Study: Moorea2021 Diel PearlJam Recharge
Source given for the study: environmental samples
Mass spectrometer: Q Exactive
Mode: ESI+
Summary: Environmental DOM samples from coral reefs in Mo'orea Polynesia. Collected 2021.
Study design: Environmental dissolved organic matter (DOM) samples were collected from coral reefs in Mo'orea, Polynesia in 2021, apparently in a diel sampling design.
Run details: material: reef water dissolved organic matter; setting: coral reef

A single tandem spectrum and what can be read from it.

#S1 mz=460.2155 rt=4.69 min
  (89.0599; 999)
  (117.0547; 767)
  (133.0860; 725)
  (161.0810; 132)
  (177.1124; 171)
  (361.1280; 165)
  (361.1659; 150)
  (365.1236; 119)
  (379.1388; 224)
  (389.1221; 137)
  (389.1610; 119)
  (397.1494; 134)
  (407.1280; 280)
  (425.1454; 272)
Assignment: Small ions: 161.0810 C7H13O4+, 133.0860 C6H13O3+, 117.0547 C5H9O3+, 89.0599 C4H9O2+. Possible markers: 133.0860 (polyethylene glycol unit), 89.0599 (polyethylene glycol unit).
